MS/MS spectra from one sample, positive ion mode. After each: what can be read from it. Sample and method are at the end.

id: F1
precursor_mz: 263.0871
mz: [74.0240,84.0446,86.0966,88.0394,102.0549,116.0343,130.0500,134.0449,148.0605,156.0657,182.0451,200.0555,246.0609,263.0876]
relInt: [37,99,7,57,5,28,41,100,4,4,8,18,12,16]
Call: Neutral losses: NH3 to 246.0609, C5H7NO3 to 134.0449. Assigned ions: 134.0449 C4H8NO4+, 84.0446 C4H6NO+. Tentatively Glutamylaspartate, NC(CCC(=O)NC(CC(=O)O)C(=O)O)C(=O)O (C9H14N2O7, [M+H]+). Likely class: Carboxylic acids and derivatives. Estimated probability 0.67. Observed at 2.0 min.
Structure candidates for C9H14N2O7 [M+H]+, most likely first: 0.67 Glutamylaspartate, NC(CCC(=O)NC(CC(=O)O)C(=O)O)C(=O)O; 0.33 something else

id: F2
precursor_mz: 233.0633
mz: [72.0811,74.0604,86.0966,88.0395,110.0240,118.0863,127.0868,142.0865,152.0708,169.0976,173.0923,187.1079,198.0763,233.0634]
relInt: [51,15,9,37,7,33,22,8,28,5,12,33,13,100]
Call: Low-mass fragments fit 110.0240 C5H4NO2+, 88.0395 C3H6NO2+, 74.0604 C3H8NO+. Observed at 2.0 min.

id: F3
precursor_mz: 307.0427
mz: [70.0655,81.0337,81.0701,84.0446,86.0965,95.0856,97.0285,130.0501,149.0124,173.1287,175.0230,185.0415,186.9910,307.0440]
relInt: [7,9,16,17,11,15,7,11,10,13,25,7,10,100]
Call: Low-mass fragments fit 130.0501 C5H8NO3+, 97.0285 C5H5O2+, 95.0856 C7H11+, 86.0965 C5H12N+, 84.0446 C4H6NO+, 81.0701 C6H9+, 81.0337 C5H5O+, 70.0655 C4H8N+. Observed at 2.0 min.

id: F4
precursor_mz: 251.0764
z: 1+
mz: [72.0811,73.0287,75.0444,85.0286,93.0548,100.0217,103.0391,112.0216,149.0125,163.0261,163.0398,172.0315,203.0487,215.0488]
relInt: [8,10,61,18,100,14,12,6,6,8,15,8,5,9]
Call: Neutral losses: C6H8O6 to 75.0444. Peaks explained: 93.0548 C3H9O3+, 85.0286 C4H5O2+, 75.0444 C3H7O2+. Best ion formula, uncertain: C9H15O8+. Estimated probability 0.72. Observed at 2.0 min.
Structure candidates for C9H14O8 [M+H]+, most likely first: 0.06 O=C1OC(C(O)CO)C(O)=C1OCC(O)CO; 0.05 O=C1OC(C(O)CO)C(OCC(O)CO)=C1O; 0.89 something else

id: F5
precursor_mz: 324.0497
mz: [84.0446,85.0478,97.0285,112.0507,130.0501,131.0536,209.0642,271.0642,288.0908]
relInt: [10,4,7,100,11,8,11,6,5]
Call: Peaks explained: 130.0501 C5H8NO3+, 112.0507 C4H6N3O+. C9H14N3O8S+; most likely C9H13N3O8S as [M+H]+. No structure assigned. Estimated probability 0.71. Observed at 2.1 min.
Structure candidates for C9H13N3O8S [M+H]+, most likely first: 0.39 Nc1ccn(C2OC(COS(=O)(=O)O)C(O)C2O)c(=O)n1; 0.61 something else

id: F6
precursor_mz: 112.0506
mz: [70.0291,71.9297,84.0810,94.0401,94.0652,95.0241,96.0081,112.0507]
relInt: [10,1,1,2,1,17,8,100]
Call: Neutral losses: NH3 to 95.0241, H2O to 94.0401. Assigned ions: 95.0241 C4H3N2O+, 94.0401 C4H4N3+, 70.0291 C3H4NO+. Likely Cytosine, N=c1ccnc(O)[nH]1 (C4H5N3O, [M+H]+). Likely class: Diazines. Estimated probability 0.72. Observed at 2.1 min.
Structure candidates for C4H5N3O [M+H]+, most likely first: 0.72 Cytosine, N=c1ccnc(O)[nH]1; 0.04 Isocytosine, Nc1nc(=O)cc[nH]1; 0.24 something else

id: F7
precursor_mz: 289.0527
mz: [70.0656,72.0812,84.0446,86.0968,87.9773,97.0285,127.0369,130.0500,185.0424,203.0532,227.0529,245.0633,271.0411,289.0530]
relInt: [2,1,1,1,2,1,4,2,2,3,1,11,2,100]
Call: Neutral losses: CO2 to 245.0633, C3H2O3 to 203.0532. Low-mass fragments fit 130.0500 C5H8NO3+, 97.0285 C5H5O2+, 86.0968 C5H12N+, 84.0446 C4H6NO+, 72.0812 C4H10N+, 70.0656 C4H8N+. Observed at 2.1 min.

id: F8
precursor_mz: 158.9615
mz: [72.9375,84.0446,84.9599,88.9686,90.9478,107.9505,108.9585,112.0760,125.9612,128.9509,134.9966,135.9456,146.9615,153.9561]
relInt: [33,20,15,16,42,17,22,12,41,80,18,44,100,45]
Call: Likely inorganic or metal-containing ion. Estimated probability 0.80. Observed at 2.2 min.

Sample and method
Study organism: Solanum lycopersicum
MS platform: Q Exactive
Extract: methanol-water (1:1)
Method: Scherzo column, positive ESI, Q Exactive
Study: Tomato Endophyte Positive Mode
Tags: Tomato, Endophyte
MassIVE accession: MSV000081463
